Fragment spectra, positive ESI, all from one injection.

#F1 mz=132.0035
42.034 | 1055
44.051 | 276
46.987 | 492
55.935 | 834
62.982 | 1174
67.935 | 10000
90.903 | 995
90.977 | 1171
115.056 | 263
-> Reads as inorganic or metal-containing ion. (p = 0.80).

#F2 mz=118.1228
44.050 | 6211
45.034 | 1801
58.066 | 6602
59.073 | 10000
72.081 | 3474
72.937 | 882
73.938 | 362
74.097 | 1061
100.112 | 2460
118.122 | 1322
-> Likely N,N-Diethylethanolamine, CCN(CC)CCO (C6H15NO, [M+H]+). (p = 0.80).
Peaks: 118.122: C6H16NO+ (precursor); 100.112: C6H14N+ (H2O lost); 72.081: C4H10N+ (C2H6O lost); 58.066: C3H8N+ (C3H8O lost); 45.034: C2H5O+ (C4H11N lost); 44.050: C2H6N+ (C4H10O lost)
Ranked candidates for C6H15NO [M+H]+: N,N-Diethylethanolamine, CCN(CC)CCO (80%); something else (20%)

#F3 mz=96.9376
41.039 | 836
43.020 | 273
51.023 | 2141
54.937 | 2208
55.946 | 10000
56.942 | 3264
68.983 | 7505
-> Reads as inorganic or metal-containing ion. (p = 0.80).

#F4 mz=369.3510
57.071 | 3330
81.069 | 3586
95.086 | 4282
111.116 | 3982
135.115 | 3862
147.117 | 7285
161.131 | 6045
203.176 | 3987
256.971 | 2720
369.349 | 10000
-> Composition C27H45+; not identified further.

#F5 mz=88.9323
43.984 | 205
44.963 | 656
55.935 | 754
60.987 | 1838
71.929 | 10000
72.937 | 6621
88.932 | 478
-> Reads as inorganic or metal-containing ion. (p = 0.80).

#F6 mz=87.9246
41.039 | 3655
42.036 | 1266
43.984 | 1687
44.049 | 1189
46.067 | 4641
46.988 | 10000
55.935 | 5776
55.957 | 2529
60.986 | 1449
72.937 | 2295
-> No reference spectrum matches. No formula scored well.

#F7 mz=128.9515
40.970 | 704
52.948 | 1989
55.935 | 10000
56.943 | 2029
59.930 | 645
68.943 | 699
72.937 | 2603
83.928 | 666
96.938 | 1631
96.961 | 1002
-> Reads as inorganic or metal-containing ion. (p = 0.80).

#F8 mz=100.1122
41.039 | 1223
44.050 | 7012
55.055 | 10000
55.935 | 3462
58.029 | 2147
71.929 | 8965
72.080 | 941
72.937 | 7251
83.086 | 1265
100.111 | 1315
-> Likely formula C6H13N ([M+H]+, ion C6H14N+).

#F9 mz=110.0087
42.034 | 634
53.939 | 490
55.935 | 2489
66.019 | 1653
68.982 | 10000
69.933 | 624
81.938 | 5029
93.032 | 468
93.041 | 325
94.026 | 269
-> Reads as inorganic or metal-containing ion. (p = 0.80).

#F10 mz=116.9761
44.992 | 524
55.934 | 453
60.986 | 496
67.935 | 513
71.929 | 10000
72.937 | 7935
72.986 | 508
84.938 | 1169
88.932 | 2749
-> Reads as inorganic or metal-containing ion. (p = 0.80).

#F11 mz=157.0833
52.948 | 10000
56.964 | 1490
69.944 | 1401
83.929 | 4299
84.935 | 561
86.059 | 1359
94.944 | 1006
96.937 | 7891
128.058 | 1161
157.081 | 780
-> Reads as inorganic or metal-containing ion. (p = 0.80).

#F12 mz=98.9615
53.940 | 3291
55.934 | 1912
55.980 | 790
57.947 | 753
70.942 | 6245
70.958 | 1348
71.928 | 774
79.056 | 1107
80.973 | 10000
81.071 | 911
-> Reads as inorganic or metal-containing ion. (p = 0.80).

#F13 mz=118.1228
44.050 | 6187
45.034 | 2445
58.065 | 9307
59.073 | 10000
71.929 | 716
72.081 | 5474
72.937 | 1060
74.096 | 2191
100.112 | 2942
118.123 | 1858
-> Likely N,N-Diethylethanolamine, CCN(CC)CCO (C6H15NO, [M+H]+). (p = 0.80).
Peaks: 118.123: C6H16NO+ (precursor); 100.112: C6H14N+ (H2O lost); 74.096: C4H12N+ (C2H4O lost); 72.081: C4H10N+ (C2H6O lost); 58.065: C3H8N+ (C3H8O lost); 45.034: C2H5O+ (C4H11N lost); 44.050: C2H6N+ (C4H10O lost)
Ranked candidates for C6H15NO [M+H]+: N,N-Diethylethanolamine, CCN(CC)CCO (80%); something else (20%)

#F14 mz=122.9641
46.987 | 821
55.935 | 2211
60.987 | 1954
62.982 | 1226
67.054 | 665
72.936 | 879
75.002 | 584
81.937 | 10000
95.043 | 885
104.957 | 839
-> Reads as inorganic or metal-containing ion. (p = 0.80).

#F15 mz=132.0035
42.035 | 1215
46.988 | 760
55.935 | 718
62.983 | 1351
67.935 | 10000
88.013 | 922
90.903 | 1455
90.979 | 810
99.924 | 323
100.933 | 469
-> Reads as inorganic or metal-containing ion. (p = 0.80).

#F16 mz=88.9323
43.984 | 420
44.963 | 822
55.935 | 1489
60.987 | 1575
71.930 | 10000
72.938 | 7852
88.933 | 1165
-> Reads as inorganic or metal-containing ion. (p = 0.80).

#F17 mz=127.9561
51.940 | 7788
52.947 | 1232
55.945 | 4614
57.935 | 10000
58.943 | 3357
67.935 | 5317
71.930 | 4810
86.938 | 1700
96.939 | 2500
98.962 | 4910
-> Reads as inorganic or metal-containing ion. (p = 0.80).

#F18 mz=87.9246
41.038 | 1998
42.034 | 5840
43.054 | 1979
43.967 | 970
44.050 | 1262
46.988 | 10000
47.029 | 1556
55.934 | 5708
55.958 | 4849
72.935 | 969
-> Reads as inorganic or metal-containing ion. (p = 0.80).

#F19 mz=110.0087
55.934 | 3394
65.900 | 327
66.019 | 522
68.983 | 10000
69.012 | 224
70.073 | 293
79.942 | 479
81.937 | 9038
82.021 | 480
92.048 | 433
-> Reads as inorganic or metal-containing ion. (p = 0.80).

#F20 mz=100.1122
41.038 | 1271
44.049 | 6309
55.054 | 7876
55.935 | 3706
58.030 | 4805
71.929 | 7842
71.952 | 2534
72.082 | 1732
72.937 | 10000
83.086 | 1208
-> Likely formula C6H13N ([M+H]+, ion C6H14N+). Much of the strong signal is not assigned to this ion.

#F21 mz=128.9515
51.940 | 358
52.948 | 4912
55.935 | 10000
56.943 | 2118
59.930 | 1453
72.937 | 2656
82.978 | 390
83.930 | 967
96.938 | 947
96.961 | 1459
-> Reads as inorganic or metal-containing ion. (p = 0.80).

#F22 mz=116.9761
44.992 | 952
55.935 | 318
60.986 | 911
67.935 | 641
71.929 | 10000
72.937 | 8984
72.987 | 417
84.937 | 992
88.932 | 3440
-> Reads as inorganic or metal-containing ion. (p = 0.80).

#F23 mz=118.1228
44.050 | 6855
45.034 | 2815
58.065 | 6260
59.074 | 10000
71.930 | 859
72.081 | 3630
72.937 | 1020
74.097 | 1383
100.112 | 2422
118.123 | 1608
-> Likely N,N-Diethylethanolamine, CCN(CC)CCO (C6H15NO, [M+H]+). Likely class: Organonitrogen compounds. (p = 0.80).
Peaks: 118.123: C6H16NO+ (precursor); 100.112: C6H14N+ (H2O lost); 74.097: C4H12N+ (C2H4O lost); 72.081: C4H10N+ (C2H6O lost); 58.065: C3H8N+ (C3H8O lost); 45.034: C2H5O+ (C4H11N lost); 44.050: C2H6N+ (C4H10O lost)
Ranked candidates for C6H15NO [M+H]+: N,N-Diethylethanolamine, CCN(CC)CCO (80%); something else (20%)

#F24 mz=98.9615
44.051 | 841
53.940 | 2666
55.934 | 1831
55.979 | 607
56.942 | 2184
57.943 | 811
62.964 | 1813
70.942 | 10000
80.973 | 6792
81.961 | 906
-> Reads as inorganic or metal-containing ion. (p = 0.80).

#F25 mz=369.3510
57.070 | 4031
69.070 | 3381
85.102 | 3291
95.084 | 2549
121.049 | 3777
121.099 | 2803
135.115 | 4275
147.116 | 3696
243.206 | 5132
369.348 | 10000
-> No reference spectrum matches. No formula scored well. Low-mass fragments fit 147.116 C11H15+, 69.070 C5H9+, 57.070 C4H9+.

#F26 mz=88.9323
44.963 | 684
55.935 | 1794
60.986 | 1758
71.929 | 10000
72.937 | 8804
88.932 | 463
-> Reads as inorganic or metal-containing ion. (p = 0.80).

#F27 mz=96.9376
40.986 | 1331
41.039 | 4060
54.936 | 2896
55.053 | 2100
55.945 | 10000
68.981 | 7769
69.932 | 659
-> Reads as inorganic or metal-containing ion. (p = 0.80).

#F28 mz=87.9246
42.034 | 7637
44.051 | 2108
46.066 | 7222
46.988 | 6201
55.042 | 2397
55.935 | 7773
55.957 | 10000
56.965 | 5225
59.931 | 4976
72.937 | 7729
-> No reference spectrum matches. No formula scored well. Losses from the precursor: CO to 59.931.

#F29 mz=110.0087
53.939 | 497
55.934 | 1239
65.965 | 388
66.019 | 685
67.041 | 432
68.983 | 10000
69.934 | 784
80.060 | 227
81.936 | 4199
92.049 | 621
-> Reads as inorganic or metal-containing ion. (p = 0.80).

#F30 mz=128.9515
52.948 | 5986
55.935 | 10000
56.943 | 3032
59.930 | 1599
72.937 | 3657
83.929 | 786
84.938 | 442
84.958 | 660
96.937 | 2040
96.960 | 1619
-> Reads as inorganic or metal-containing ion. (p = 0.80).

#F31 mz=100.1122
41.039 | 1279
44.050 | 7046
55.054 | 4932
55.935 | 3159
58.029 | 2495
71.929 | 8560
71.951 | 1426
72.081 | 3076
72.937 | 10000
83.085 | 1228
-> Likely formula C6H13N ([M+H]+, ion C6H14N+). Much of the strong signal is not assigned to this ion.

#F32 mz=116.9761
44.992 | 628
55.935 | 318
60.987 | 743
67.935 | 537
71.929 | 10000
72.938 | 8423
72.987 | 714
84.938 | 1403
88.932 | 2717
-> Reads as inorganic or metal-containing ion. (p = 0.80).

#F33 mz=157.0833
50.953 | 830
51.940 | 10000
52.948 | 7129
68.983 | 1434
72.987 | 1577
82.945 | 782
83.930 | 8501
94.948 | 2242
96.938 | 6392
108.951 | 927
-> Reads as inorganic or metal-containing ion. (p = 0.80).

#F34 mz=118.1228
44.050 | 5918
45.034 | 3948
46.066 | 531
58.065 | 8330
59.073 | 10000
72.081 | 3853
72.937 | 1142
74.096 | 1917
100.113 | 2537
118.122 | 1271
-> Likely N,N-Diethylethanolamine, CCN(CC)CCO (C6H15NO, [M+H]+). (p = 0.80).
Peaks: 118.122: C6H16NO+ (precursor); 100.113: C6H14N+ (H2O lost); 74.096: C4H12N+ (C2H4O lost); 72.081: C4H10N+ (C2H6O lost); 58.065: C3H8N+ (C3H8O lost); 45.034: C2H5O+ (C4H11N lost); 44.050: C2H6N+ (C4H10O lost)
Ranked candidates for C6H15NO [M+H]+: N,N-Diethylethanolamine, CCN(CC)CCO (80%); something else (20%)

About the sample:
Sample origin: Homo sapiens
MS platform: 6545 Q-TOF LC/MS
Data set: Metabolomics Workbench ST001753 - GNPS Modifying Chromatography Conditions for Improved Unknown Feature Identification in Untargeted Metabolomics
